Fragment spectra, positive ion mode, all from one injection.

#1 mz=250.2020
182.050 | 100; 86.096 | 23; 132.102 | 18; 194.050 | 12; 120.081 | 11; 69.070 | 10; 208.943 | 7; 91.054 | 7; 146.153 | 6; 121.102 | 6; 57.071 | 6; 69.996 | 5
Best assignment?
By mass alone: 132.102 C6H14NO2+, 86.096 C5H12N+, 57.071 C4H9+. Often a marker: 86.096 (leucine or isoleucine immonium); isomers are possible. Formula: undetermined. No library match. Observed at 534 s.

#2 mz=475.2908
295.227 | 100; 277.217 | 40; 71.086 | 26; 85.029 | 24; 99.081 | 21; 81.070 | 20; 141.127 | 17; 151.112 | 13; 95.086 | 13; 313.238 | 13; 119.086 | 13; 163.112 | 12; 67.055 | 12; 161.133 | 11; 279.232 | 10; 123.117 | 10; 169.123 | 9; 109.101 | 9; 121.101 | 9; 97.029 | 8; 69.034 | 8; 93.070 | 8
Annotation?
Tentative composition C24H43O9+. Observed at 535 s.
Peak assignments: 313.238 C18H33O4+; 295.227 C18H31O3+; 279.232 C18H31O2+; 277.217 C18H29O2+; 169.123 C10H17O2+; 163.112 C11H15O+; 161.133 C12H17+; 151.112 C10H15O+; 141.127 C9H17O+; 123.117 C9H15+; 121.101 C9H13+; 119.086 C9H11+; 109.101 C8H13+; 99.081 C6H11O+; 97.029 C5H5O2+; 95.086 C7H11+; 93.070 C7H9+; 85.029 C4H5O2+; 81.070 C6H9+; 71.086 C5H11+; 69.034 C4H5O+; 67.055 C5H7+

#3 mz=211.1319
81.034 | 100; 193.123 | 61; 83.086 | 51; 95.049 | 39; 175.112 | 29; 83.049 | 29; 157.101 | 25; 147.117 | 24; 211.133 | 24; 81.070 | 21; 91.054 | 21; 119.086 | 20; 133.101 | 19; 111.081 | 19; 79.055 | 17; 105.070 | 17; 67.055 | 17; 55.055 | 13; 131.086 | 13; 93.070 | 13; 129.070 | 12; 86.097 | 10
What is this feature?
Losses from the precursor: H2O to 193.123. By mass alone: 147.117 C11H15+, 133.101 C10H13+, 119.086 C9H11+, 111.081 C7H11O+, 105.070 C8H9+, 95.049 C6H7O+, 93.070 C7H9+, 91.054 C7H7+, 86.097 C5H12N+, 83.086 C6H11+, 83.049 C5H7O+, 81.070 C6H9+, 81.034 C5H5O+, 79.055 C6H7+, 67.055 C5H7+, 55.055 C4H7+. Often a marker: 91.054 (benzyl or tropylium); isomers are possible. Formula: undetermined. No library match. Observed at 536 s.

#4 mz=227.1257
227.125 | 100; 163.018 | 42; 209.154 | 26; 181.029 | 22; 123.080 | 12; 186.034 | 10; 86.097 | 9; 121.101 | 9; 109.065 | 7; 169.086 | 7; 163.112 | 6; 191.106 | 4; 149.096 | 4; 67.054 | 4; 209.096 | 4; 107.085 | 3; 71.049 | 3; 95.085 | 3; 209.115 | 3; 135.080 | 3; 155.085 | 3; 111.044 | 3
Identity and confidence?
By mass alone: 163.112 C11H15O+, 121.101 C9H13+, 111.044 C6H7O2+, 107.085 C8H11+, 86.097 C5H12N+, 71.049 C4H7O+. Often a marker: 86.097 (leucine or isoleucine immonium); isomers are possible. Formula: undetermined. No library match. Observed at 536 s.

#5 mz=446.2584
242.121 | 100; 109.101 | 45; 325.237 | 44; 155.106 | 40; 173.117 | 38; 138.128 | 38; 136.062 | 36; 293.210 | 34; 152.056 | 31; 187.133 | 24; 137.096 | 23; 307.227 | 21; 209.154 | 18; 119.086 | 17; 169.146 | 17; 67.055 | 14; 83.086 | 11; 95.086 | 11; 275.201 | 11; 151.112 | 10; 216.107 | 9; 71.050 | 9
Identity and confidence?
By mass alone: 173.117 C9H17O3+, 155.106 C9H15O2+, 151.112 C10H15O+, 138.128 C9H16N+, 137.096 C9H13O+, 136.062 C5H6N5+, 119.086 C9H11+, 109.101 C8H13+, 95.086 C7H11+, 83.086 C6H11+, 71.050 C4H7O+, 67.055 C5H7+. Often a marker: 136.062 (protonated adenine); isomers are possible. Candidate ion formulas, none certain: C22H40NO6S+, score 0.15. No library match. Observed at 540 s.

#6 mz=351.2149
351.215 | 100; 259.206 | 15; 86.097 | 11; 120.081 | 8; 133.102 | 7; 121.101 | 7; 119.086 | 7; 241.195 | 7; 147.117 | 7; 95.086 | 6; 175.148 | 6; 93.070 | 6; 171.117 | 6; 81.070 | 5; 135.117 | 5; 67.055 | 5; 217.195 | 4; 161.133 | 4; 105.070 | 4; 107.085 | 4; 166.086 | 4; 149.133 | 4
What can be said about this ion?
By mass alone: 171.117 C13H15+, 161.133 C12H17+, 149.133 C11H17+, 147.117 C11H15+, 135.117 C10H15+, 133.102 C10H13+, 121.101 C9H13+, 120.081 C8H10N+, 119.086 C9H11+, 107.085 C8H11+, 105.070 C8H9+, 95.086 C7H11+, 93.070 C7H9+, 86.097 C5H12N+, 81.070 C6H9+, 67.055 C5H7+. Often a marker: 120.081 (phenylalanine immonium), 86.097 (leucine or isoleucine immonium); isomers are possible. Formula: undetermined. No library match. Observed at 540 s.

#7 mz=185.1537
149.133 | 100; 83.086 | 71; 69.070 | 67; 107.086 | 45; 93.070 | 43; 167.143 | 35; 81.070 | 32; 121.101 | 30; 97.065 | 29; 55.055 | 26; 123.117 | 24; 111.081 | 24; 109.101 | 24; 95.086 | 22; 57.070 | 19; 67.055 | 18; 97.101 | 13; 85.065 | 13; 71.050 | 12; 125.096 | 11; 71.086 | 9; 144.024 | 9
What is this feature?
[M+H]+ of C11H20O2; probably delta-Undecalactone, CCCCCCC1CCCC(=O)O1 or a near isomer. Observed at 540 s.
Candidates, with the chance of each: delta-Undecalactone, CCCCCCC1CCCC(=O)O1 as [M+H]+ 0.31; 11-hydroxyundecanoic acid, O=C(O)CCCCCCCCCCO as [M+H-H2O]+ 0.06; CCCCCCC1(C)CCC(=O)O1 as [M+H]+ 0.04; other 0.59
Peak assignments: 167.143 C11H19O+ loss of H2O; 149.133 C11H17+ loss of 2 H2O; 125.096 C8H13O+ loss of C3H8O; 123.117 C9H15+ loss of C2H6O2; 121.101 C9H13+ loss of C2H8O2; 111.081 C7H11O+ loss of C4H10O; 109.101 C8H13+ loss of C3H8O2; 107.086 C8H11+ loss of C3H10O2; 97.101 C7H13+ loss of C4H8O2; 97.065 C6H9O+ loss of C5H12O; 95.086 C7H11+ loss of C4H10O2; 93.070 C7H9+ loss of C4H12O2; 85.065 C5H9O+; 83.086 C6H11+; 81.070 C6H9+; 71.086 C5H11+; 71.050 C4H7O+; 69.070 C5H9+; 67.055 C5H7+; 57.070 C4H9+; 55.055 C4H7+

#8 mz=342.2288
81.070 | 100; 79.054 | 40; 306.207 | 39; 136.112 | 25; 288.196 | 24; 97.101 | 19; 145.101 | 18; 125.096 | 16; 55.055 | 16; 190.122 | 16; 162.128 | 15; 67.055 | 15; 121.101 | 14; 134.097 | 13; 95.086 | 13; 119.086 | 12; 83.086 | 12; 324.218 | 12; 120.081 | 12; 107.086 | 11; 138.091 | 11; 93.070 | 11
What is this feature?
Tentative composition C18H32NO5+. Observed at 542 s.
Peak assignments: 324.218 C18H30NO4+ loss of H2O; 306.207 C18H28NO3+ loss of 2 H2O; 288.196 C18H26NO2+ loss of 3 H2O; 162.128 C11H16N+; 145.101 C11H13+; 138.091 C8H12NO+; 136.112 C9H14N+; 134.097 C9H12N+; 125.096 C8H13O+; 121.101 C9H13+; 120.081 C8H10N+; 119.086 C9H11+; 107.086 C8H11+; 97.101 C7H13+; 95.086 C7H11+; 93.070 C7H9+; 83.086 C6H11+; 81.070 C6H9+; 79.054 C6H7+; 67.055 C5H7+; 55.055 C4H7+

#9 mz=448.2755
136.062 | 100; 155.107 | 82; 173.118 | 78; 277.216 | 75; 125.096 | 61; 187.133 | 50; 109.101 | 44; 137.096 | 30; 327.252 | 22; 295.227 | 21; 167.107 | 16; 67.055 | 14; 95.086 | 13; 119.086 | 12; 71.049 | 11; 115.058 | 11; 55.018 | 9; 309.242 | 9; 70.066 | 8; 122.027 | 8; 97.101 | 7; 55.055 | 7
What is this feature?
By mass alone: 173.118 C9H17O3+, 155.107 C9H15O2+, 137.096 C9H13O+, 136.062 C5H6N5+, 125.096 C8H13O+, 119.086 C9H11+, 109.101 C8H13+, 97.101 C7H13+, 95.086 C7H11+, 71.049 C4H7O+, 70.066 C4H8N+, 67.055 C5H7+, 55.055 C4H7+, 55.018 C3H3O+. Often a marker: 136.062 (protonated adenine); isomers are possible. Formula: undetermined. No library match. Observed at 543 s.

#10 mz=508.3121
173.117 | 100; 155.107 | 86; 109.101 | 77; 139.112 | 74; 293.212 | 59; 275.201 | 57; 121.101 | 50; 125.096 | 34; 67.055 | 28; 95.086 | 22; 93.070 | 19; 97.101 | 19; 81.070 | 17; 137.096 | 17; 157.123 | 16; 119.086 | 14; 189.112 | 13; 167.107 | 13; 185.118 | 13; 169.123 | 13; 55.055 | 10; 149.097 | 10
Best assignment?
Tentative composition C24H46NO10+. Observed at 546 s.
Peak assignments: 275.201 C18H27O2+; 189.112 C9H17O4+; 185.118 C10H17O3+; 173.117 C9H17O3+; 169.123 C10H17O2+; 167.107 C10H15O2+; 157.123 C9H17O2+; 155.107 C9H15O2+; 149.097 C10H13O+; 139.112 C9H15O+; 137.096 C9H13O+; 125.096 C8H13O+; 121.101 C9H13+; 119.086 C9H11+; 109.101 C8H13+; 97.101 C7H13+; 95.086 C7H11+; 93.070 C7H9+; 81.070 C6H9+; 67.055 C5H7+; 55.055 C4H7+

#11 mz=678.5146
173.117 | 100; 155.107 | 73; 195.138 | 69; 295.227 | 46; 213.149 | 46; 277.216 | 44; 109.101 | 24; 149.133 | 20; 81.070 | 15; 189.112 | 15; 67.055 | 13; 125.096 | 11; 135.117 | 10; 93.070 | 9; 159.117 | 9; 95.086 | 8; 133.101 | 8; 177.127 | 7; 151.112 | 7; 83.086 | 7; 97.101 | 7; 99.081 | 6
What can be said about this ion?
C36H72NO10+; most likely C36H68O10 as [M+NH4]+. No structure assigned. Observed at 550 s.
Peak assignments: 295.227 C18H31O3+; 277.216 C18H29O2+; 213.149 C12H21O3+; 195.138 C12H19O2+; 189.112 C9H17O4+; 177.127 C12H17O+; 173.117 C9H17O3+; 159.117 C12H15+; 155.107 C9H15O2+; 151.112 C10H15O+; 149.133 C11H17+; 135.117 C10H15+; 133.101 C10H13+; 125.096 C8H13O+; 109.101 C8H13+; 99.081 C6H11O+; 97.101 C7H13+; 95.086 C7H11+; 93.070 C7H9+; 83.086 C6H11+; 81.070 C6H9+; 67.055 C5H7+

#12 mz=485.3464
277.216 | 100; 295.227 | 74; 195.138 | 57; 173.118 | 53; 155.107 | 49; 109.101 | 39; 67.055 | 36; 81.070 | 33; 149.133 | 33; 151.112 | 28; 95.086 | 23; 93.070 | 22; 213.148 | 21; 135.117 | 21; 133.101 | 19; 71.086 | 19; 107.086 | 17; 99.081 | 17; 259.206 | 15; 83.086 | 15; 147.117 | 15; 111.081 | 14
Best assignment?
By mass alone: 173.118 C9H17O3+, 155.107 C9H15O2+, 151.112 C10H15O+, 149.133 C11H17+, 147.117 C11H15+, 135.117 C10H15+, 133.101 C10H13+, 111.081 C7H11O+, 109.101 C8H13+, 107.086 C8H11+, 99.081 C6H11O+, 95.086 C7H11+, 93.070 C7H9+, 83.086 C6H11+, 81.070 C6H9+, 71.086 C5H11+, 67.055 C5H7+. Candidate ion formulas, none certain: C27H49O7+, score 0.43. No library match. Observed at 552 s.

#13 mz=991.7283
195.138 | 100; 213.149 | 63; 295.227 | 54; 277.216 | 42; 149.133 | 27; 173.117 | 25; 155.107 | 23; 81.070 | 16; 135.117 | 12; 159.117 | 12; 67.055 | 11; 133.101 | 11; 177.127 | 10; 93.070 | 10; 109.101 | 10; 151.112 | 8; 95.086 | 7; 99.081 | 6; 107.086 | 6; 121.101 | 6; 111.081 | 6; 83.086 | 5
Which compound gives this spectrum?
By mass alone: 173.117 C9H17O3+, 159.117 C12H15+, 155.107 C9H15O2+, 151.112 C10H15O+, 149.133 C11H17+, 135.117 C10H15+, 133.101 C10H13+, 121.101 C9H13+, 111.081 C7H11O+, 109.101 C8H13+, 107.086 C8H11+, 99.081 C6H11O+, 95.086 C7H11+, 93.070 C7H9+, 83.086 C6H11+, 81.070 C6H9+, 67.055 C5H7+. Formula: undetermined. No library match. Observed at 552 s.

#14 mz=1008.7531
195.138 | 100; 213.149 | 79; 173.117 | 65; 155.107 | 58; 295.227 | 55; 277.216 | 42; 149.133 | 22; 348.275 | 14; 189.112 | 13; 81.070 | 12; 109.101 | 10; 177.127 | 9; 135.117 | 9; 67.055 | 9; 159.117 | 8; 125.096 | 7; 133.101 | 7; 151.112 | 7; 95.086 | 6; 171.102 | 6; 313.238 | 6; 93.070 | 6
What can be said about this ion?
By mass alone: 173.117 C9H17O3+, 171.102 C9H15O3+, 159.117 C12H15+, 155.107 C9H15O2+, 151.112 C10H15O+, 149.133 C11H17+, 135.117 C10H15+, 133.101 C10H13+, 125.096 C8H13O+, 109.101 C8H13+, 95.086 C7H11+, 93.070 C7H9+, 81.070 C6H9+, 67.055 C5H7+. Formula: undetermined. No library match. Observed at 552 s.

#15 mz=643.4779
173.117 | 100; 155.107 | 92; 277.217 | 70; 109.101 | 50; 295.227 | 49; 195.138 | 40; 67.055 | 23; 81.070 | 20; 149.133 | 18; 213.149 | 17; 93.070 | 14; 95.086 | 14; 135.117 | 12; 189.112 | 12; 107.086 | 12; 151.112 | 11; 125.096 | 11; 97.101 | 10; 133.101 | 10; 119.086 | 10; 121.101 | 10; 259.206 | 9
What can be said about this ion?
Tentative composition C36H67O9+. Another ion of the same compound would help confirm this. Observed at 557 s.
Peak assignments: 295.227 C18H31O3+; 277.217 C18H29O2+; 259.206 C18H27O+; 213.149 C12H21O3+; 195.138 C12H19O2+; 189.112 C9H17O4+; 173.117 C9H17O3+; 155.107 C9H15O2+; 151.112 C10H15O+; 149.133 C11H17+; 135.117 C10H15+; 133.101 C10H13+; 125.096 C8H13O+; 121.101 C9H13+; 119.086 C9H11+; 109.101 C8H13+; 107.086 C8H11+; 97.101 C7H13+; 95.086 C7H11+; 93.070 C7H9+; 81.070 C6H9+; 67.055 C5H7+

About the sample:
Species: Bacteroides thetaiotaomicron
MS platform: Q Exactive
Method: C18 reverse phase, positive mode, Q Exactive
Time: 0 h
Extract: C18 SPE, methanol-water (1:1)
Treatment: Tomato extract
Strain: VPI-5482
Medium: PSB
Dataset: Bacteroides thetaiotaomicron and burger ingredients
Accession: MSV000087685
